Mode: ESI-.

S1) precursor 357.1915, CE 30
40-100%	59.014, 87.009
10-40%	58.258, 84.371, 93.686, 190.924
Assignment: Tentative composition C18H29O7-. (p = 0.89) The spectrum may be mixed. Observed at 15.0 min.
Annotated peaks: 59.014: C2H3O2-; 87.009: C3H3O3-

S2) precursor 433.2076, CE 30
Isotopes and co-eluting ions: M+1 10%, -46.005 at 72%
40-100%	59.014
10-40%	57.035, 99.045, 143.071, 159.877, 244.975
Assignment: Tentative composition C20H33O10-. This scan alone may not settle the call. (p = 0.86). Observed at 15.0 min.
Annotated peaks: 57.035: C3H5O-; 59.014: C2H3O2-; 99.045: C5H7O2-; 143.071: C7H11O3-

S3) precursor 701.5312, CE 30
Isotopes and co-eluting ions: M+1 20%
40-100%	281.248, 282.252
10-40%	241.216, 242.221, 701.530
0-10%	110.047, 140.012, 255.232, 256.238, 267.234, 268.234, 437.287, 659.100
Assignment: Lipid PE O-34:2 (C39H76NO7P, [M-H]-); chains and positions are not fixed. What was isolated is the M+1 isotope of that ion. (p = 0.91). Observed at 15.0 min.

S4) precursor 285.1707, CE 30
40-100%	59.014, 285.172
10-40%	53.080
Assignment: The ion is C15H25O5-. This scan alone may not settle the call. (p = 0.96) The spectrum may be mixed. Observed at 15.0 min.
Annotated peaks: 59.014: C2H3O2-; 285.172: C15H25O5- (precursor)

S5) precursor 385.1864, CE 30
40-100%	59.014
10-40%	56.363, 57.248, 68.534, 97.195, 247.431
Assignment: Tentative composition C19H29O8-. This scan alone may not settle the call. Some main peaks are unassigned, so the spectrum may be mixed. The spectrum may be mixed. Observed at 15.0 min.

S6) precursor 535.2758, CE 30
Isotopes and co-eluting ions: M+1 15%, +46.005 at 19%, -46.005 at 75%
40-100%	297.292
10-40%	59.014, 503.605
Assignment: Tentative composition C25H43O12-. This ion alone may not settle the call. Observed at 15.0 min.

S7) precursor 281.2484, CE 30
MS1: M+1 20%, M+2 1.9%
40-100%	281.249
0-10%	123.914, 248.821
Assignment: The ion is C18H33O2-. Possibly formed in the source. Observed at 15.0 min.

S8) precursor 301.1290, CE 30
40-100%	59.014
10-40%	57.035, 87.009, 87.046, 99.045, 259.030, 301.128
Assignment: Tentative composition C14H21O7-. (p = 0.87) The spectrum may be mixed. Observed at 15.0 min.
Annotated peaks: 57.035: C3H5O-; 59.014: C2H3O2-; 87.009: C3H3O3-; 87.046: C4H7O2-; 99.045: C5H7O2-; 301.128: C14H21O7- (precursor)

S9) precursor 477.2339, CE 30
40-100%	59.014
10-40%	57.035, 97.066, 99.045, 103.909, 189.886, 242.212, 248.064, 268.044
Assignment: Tentative composition C22H37O11-. (p = 0.57) The spectrum may be mixed. Observed at 15.0 min.
Annotated peaks: 57.035: C3H5O-; 59.014: C2H3O2-; 97.066: C6H9O-; 99.045: C5H7O2-

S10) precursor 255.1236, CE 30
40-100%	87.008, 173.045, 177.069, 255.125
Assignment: Tentative composition C13H19O5-. (p = 0.64) The spectrum may be mixed. Observed at 15.0 min.
Annotated peaks: 87.008: C3H3O3-; 173.045: C7H9O5-; 255.125: C13H19O5- (precursor)

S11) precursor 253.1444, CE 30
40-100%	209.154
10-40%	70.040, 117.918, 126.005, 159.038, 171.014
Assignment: Likely formula C14H22O4 ([M-H]-, ion C14H21O4-). The spectrum may be mixed. Observed at 15.0 min.

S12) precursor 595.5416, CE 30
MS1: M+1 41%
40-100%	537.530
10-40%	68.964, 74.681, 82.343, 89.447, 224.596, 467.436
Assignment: The ion is C36H71N2O4-. This scan alone may not settle the call. Observed at 15.0 min.

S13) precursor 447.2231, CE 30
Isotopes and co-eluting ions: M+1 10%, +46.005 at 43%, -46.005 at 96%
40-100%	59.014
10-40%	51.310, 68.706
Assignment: The ion is C21H35O10-. This scan alone may not settle the call. (p = 0.97). Observed at 15.0 min.
Annotated peaks: 59.014: C2H3O2-

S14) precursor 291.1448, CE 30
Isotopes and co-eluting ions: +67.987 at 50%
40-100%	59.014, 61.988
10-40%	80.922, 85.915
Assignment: The ion is C13H23O7-. This ion alone may not settle the call. Some main peaks are unassigned, so the spectrum may be mixed. Observed at 15.0 min.

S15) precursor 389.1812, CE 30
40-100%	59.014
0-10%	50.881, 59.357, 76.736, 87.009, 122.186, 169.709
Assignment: Tentative composition C18H29O9-. (p = 0.67) The spectrum may be mixed. Observed at 15.0 min.
Annotated peaks: 59.014: C2H3O2-; 87.009: C3H3O3-

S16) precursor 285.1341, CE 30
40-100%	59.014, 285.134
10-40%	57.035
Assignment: Tentative composition C14H21O6-. This scan alone may not settle the call. (p = 0.81) The spectrum may be mixed. Observed at 15.0 min.
Annotated peaks: 57.035: C3H5O-; 59.014: C2H3O2-; 285.134: C14H21O6- (precursor)

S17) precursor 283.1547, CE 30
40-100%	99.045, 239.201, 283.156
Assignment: Tentative composition C15H23O5-. The spectrum may be mixed. Observed at 15.0 min.

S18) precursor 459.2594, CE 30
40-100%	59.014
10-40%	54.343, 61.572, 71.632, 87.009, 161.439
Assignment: Tentative composition C23H39O9-. This scan alone may not settle the call. (p = 0.83) The spectrum may be mixed. Observed at 15.0 min.
Annotated peaks: 59.014: C2H3O2-; 87.009: C3H3O3-

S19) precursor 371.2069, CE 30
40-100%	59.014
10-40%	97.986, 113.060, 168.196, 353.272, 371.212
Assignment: Tentative composition C19H31O7-. The spectrum may be mixed. Observed at 15.0 min.

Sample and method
Organism: Caenorhabditis elegans
Acquired on: Thermo Orbitrap ID-X Tribrid
This injection: method: negative mode lipidomics, C18; genotype: wild type; material: whole worms (day 1 adults); medium: NGM plates with OP50, 51 mM NaCl; time: day 1 adult; sample source: C.Elegans tissue
Data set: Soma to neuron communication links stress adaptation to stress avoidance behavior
